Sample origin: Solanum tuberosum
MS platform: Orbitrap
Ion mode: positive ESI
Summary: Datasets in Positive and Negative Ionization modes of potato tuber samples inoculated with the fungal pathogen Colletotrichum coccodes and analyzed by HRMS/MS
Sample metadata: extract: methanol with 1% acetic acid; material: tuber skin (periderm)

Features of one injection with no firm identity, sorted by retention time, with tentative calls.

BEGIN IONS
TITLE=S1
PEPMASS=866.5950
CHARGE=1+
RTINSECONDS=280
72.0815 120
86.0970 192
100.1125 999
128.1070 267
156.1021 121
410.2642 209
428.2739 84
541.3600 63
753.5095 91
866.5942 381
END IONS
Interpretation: By mass alone: 156.1021 C8H14NO2+, 100.1125 C6H14N+, 86.0970 C5H12N+, 72.0815 C4H10N+.

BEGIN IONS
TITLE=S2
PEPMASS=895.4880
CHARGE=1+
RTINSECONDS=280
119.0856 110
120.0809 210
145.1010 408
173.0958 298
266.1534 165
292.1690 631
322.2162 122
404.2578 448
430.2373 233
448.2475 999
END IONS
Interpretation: Best ion formula, uncertain: C56H67N2O8+. Another ion of the same compound would help confirm this. Estimated probability 0.88.
Annotated peaks: m/z 430.2373 C28H32NO3+ | m/z 404.2578 C27H34NO2+ | m/z 322.2162 C22H28NO+ | m/z 266.1534 C18H20NO+ | m/z 173.0958 C12H13O+ | m/z 145.1010 C11H13+ | m/z 120.0809 C8H10N+ | m/z 119.0856 C9H11+

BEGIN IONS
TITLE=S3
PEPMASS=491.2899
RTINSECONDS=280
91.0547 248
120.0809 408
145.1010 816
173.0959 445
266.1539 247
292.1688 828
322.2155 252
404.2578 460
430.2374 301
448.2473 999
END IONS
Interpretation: Composition C30H39N2O4+; not identified further. Another ion of the same compound would help confirm this. Estimated probability 0.94.
Annotated peaks: m/z 430.2374 C28H32NO3+ (C2H7NO lost) | m/z 404.2578 C27H34NO2+ (C3H5NO2 lost) | m/z 322.2155 C19H30O4+• | m/z 292.1688 C17H24O4+• | m/z 266.1539 C18H20NO+ | m/z 173.0959 C12H13O+ | m/z 145.1010 C11H13+ | m/z 120.0809 C8H10N+ | m/z 91.0547 C7H7+

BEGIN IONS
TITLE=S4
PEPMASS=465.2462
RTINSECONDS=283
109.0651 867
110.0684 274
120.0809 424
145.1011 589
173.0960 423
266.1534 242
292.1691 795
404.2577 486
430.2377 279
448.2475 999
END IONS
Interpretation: By mass alone: 145.1011 C11H13+, 120.0809 C8H10N+, 109.0651 C7H9O+.

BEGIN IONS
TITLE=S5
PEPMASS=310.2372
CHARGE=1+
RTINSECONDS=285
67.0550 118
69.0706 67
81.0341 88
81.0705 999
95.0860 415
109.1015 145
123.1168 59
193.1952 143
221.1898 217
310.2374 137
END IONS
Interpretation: Best ion formula, uncertain: C18H32NO3+. A better scan would help confirm this. Estimated probability 0.82.
Annotated peaks: m/z 310.2374 C18H32NO3+ precursor | m/z 221.1898 C15H25O+ (C3H7NO2 lost) | m/z 193.1952 C14H25+ | m/z 123.1168 C9H15+ | m/z 109.1015 C8H13+ | m/z 95.0860 C7H11+ | m/z 81.0705 C6H9+ | m/z 81.0341 C5H5O+ | m/z 69.0706 C5H9+ | m/z 67.0550 C5H7+

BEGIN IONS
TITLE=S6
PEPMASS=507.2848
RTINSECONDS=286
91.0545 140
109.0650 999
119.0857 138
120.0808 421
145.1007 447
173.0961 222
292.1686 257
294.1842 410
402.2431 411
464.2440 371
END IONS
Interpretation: Best ion formula, uncertain: C30H39N2O5+. Estimated probability 0.63.
Annotated peaks: m/z 464.2440 C28H34NO5+ (C2H5N lost) | m/z 402.2431 C27H32NO2+ | m/z 294.1842 C17H26O4+• | m/z 292.1686 C17H24O4+• | m/z 173.0961 C12H13O+ | m/z 145.1007 C11H13+ | m/z 120.0808 C8H10N+ | m/z 119.0857 C9H11+ | m/z 109.0650 C7H9O+ | m/z 91.0545 C7H7+

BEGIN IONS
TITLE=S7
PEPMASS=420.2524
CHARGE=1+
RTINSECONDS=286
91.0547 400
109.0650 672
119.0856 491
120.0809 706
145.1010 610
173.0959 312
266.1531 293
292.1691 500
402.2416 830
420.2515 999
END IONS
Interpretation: Candidate ion formulas, none certain: C20H39NO6P+, score 0.21; C19H38N3O5S+, score 0.19. By mass alone: 145.1010 C11H13+, 120.0809 C8H10N+, 119.0856 C9H11+, 109.0650 C7H9O+, 91.0547 C7H7+.

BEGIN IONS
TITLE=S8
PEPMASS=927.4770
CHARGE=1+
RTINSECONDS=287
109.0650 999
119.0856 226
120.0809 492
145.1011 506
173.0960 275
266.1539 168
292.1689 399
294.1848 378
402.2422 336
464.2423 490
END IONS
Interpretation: C56H67N2O10+; most likely C28H33NO5 as [2M+H]+. No structure assigned. Another ion of the same compound would help confirm this. Estimated probability 0.82.
Annotated peaks: m/z 402.2422 C27H32NO2+ | m/z 294.1848 C20H24NO+ | m/z 266.1539 C18H20NO+ | m/z 173.0960 C12H13O+ | m/z 145.1011 C11H13+ | m/z 120.0809 C8H10N+ | m/z 119.0856 C9H11+ | m/z 109.0650 C7H9O+

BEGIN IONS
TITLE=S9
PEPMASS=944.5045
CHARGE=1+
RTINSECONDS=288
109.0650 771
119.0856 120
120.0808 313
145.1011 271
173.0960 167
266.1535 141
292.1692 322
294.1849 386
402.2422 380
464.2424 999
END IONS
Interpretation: C56H70N3O10+; most likely C28H33NO5 as [2M+NH4]+. No structure assigned. Another ion of the same compound would help confirm this. Estimated probability 0.88.
Annotated peaks: m/z 402.2422 C27H32NO2+ | m/z 294.1849 C20H24NO+ | m/z 292.1692 C20H22NO+ | m/z 266.1535 C18H20NO+ | m/z 173.0960 C12H13O+ | m/z 145.1011 C11H13+ | m/z 120.0808 C8H10N+ | m/z 119.0856 C9H11+ | m/z 109.0650 C7H9O+

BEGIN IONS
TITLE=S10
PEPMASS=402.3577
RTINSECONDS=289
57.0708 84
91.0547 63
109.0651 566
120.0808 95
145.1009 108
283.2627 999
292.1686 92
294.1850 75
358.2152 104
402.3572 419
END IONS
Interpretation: Best ion formula, uncertain: C23H48NO4+. Estimated probability 0.63.
Annotated peaks: m/z 402.3572 C23H48NO4+ precursor | m/z 283.2627 C18H35O2+ | m/z 145.1009 C11H13+ | m/z 109.0651 C7H9O+ | m/z 91.0547 C7H7+ | m/z 57.0708 C4H9+

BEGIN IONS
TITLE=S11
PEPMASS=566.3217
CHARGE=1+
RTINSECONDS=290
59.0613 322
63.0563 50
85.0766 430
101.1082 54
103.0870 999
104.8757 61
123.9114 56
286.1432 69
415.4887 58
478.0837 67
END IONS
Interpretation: By mass alone: 103.0870 C4H11N2O+, 101.1082 C5H13N2+, 85.0766 C4H9N2+.

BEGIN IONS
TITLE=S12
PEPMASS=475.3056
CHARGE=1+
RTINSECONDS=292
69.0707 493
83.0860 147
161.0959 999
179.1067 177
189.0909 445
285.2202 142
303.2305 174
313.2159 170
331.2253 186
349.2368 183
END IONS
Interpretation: Best ion formula, uncertain: C28H43O6+. Estimated probability 0.81.
Annotated peaks: m/z 349.2368 C21H33O4+ | m/z 313.2159 C21H29O2+ | m/z 189.0909 C12H13O2+ | m/z 179.1067 C11H15O2+ | m/z 161.0959 C11H13O+ | m/z 83.0860 C6H11+ | m/z 69.0707 C5H9+

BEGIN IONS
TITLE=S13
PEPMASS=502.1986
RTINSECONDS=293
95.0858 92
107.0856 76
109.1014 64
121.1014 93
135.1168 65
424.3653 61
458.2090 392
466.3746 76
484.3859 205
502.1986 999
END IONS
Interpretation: C28H33KNO5+; most likely C28H33NO5 as [M+K]+. No structure assigned. Another ion of the same compound would help confirm this. Estimated probability 0.85.
Annotated peaks: m/z 502.1986 C28H33KNO5+ precursor | m/z 458.2090 C27H33KNO3+ (CO2 lost) | m/z 135.1168 C10H15+ | m/z 121.1014 C9H13+ | m/z 109.1014 C8H13+ | m/z 107.0856 C8H11+ | m/z 95.0858 C7H11+

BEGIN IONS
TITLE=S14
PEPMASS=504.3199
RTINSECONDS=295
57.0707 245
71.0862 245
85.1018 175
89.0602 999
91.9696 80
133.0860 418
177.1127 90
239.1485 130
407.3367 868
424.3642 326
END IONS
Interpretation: [M+NH4]+ of C22H46O9S; probably C12-alkyl-5-ethoxy-sulfate, CCCCCCCCCCCCOCCOCCOCCOCCOCCOS(=O)(=O)O or a near isomer. Estimated probability 0.71.
Annotated peaks: m/z 407.3367 C22H47O6+ (H3NO3S lost) | m/z 239.1485 C10H23O6+ | m/z 177.1127 C8H17O4+ | m/z 133.0860 C6H13O3+ | m/z 89.0602 C4H9O2+ | m/z 85.1018 C6H13+ | m/z 71.0862 C5H11+ | m/z 57.0707 C4H9+
Candidates for C22H46O9S [M+NH4]+, with the chance of each: C12-alkyl-5-ethoxy-sulfate, CCCCCCCCCCCCOCCOCCOCCOCCOCCOS(=O)(=O)O, p=71% | not listed, p=29%

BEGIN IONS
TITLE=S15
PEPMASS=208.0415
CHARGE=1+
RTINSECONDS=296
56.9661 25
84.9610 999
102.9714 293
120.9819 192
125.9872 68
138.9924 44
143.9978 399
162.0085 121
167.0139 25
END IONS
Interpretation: Likely inorganic or metal-containing ion. Estimated probability 0.80.

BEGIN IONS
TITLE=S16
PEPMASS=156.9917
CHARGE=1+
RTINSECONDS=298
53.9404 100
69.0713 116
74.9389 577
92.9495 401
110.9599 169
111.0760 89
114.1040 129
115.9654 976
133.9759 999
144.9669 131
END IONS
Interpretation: Likely inorganic or metal-containing ion. Estimated probability 0.80.

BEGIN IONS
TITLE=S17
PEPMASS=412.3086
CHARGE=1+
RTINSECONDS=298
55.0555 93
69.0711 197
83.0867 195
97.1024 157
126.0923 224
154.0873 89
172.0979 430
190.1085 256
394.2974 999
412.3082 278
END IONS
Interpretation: By mass alone: 172.0979 C8H14NO3+, 154.0873 C8H12NO2+, 126.0923 C7H12NO+.

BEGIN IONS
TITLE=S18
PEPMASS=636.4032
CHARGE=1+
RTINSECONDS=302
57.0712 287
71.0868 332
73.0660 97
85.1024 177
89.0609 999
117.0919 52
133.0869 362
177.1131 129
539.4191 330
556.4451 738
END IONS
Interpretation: By mass alone: 133.0869 C6H13O3+, 117.0919 C6H13O2+.

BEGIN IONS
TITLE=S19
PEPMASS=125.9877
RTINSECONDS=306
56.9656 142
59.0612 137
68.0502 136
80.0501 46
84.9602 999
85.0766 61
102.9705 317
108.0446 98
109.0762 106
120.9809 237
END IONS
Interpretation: Probably not a sample metabolite as such: iron adduct ion, FeC3H6N2+. Estimated probability 0.97.

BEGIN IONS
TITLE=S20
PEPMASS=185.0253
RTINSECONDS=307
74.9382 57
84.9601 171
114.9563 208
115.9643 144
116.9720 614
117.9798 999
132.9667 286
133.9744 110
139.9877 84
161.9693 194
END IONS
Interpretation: Likely inorganic or metal-containing ion. Estimated probability 0.80.

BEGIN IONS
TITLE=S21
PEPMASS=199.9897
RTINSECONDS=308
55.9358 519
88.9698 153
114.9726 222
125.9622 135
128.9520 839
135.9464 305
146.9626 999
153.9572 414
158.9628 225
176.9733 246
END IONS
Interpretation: Likely inorganic or metal-containing ion. Estimated probability 0.80.

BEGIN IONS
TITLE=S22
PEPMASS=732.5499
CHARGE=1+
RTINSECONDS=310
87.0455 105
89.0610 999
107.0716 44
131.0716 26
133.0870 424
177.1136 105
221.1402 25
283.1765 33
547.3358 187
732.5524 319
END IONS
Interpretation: Best ion formula, uncertain: C36H78NO13+. A better scan would help confirm this.

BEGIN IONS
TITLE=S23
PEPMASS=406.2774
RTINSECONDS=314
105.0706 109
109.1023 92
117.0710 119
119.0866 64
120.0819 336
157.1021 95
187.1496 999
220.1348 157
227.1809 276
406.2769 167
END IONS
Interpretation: By mass alone: 157.1021 C12H13+, 105.0706 C8H9+.

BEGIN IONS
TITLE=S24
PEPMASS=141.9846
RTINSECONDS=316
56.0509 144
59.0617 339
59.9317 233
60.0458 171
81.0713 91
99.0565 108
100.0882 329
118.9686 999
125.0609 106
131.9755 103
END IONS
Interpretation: Probably not a sample metabolite as such: chromium adduct ion, CrC2H6N2O2+. Estimated probability 0.71.

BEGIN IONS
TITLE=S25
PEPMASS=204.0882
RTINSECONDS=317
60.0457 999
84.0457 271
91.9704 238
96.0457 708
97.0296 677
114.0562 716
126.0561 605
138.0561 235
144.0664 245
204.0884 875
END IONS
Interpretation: By mass alone: 144.0664 C6H10NO3+.

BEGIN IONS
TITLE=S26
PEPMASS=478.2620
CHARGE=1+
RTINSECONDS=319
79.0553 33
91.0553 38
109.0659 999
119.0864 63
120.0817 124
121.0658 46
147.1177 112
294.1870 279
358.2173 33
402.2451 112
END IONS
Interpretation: By mass alone: 147.1177 C11H15+, 120.0817 C8H10N+, 119.0864 C9H11+.

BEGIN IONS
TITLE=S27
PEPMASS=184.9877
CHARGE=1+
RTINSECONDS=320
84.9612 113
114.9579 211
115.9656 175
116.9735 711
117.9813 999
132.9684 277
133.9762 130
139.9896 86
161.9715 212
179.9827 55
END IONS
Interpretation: Likely inorganic or metal-containing ion. Estimated probability 0.80.

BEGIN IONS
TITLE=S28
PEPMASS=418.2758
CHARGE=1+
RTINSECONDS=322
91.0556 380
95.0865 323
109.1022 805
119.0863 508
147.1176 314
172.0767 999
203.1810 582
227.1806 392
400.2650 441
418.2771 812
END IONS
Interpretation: By mass alone: 147.1176 C11H15+, 119.0863 C9H11+.

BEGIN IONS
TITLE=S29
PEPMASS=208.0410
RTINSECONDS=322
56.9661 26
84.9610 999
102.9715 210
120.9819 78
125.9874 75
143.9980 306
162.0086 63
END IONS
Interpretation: Likely inorganic or metal-containing ion. Estimated probability 0.80.

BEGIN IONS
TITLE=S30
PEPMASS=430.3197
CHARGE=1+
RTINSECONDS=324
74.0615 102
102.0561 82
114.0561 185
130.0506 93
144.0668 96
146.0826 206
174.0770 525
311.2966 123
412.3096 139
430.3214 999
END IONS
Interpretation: Precursor loses H2O to 412.3096. By mass alone: 130.0506 C5H8NO3+.

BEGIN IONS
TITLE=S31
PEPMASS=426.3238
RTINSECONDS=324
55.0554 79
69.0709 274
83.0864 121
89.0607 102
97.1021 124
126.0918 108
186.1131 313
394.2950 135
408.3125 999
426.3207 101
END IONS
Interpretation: By mass alone: 126.0918 C7H12NO+, 97.1021 C7H13+, 83.0864 C6H11+.

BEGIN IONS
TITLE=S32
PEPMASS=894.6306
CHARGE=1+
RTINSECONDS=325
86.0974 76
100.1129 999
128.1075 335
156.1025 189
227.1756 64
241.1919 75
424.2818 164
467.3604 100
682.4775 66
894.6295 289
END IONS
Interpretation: By mass alone: 156.1025 C8H14NO2+, 128.1075 C7H14NO+, 100.1129 C6H14N+.

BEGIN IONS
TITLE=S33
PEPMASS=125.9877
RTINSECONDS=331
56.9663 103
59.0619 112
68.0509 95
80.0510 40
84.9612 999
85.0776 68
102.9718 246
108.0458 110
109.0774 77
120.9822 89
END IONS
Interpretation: Likely inorganic or metal-containing ion. Estimated probability 0.80.

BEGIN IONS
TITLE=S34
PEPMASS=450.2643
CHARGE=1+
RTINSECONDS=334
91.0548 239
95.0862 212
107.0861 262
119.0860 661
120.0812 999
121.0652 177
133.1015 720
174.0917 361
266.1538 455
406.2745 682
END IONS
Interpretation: Candidate ion formulas, none certain: C28H36NO4+, score 0.61. The first would be C28H35NO4 as [M+H]+. If C28H36NO4+: fragment formulas: 406.2745 C27H36NO2+, 266.1538 C18H20NO+, 174.0917 C11H12NO+, 133.1015 C10H13+, 121.0652 C8H9O+, 120.0812 C8H10N+, 119.0860 C9H11+, 107.0861 C8H11+, 95.0862 C7H11+, 91.0548 C7H7+. Precursor loses CO2 to 406.2745.
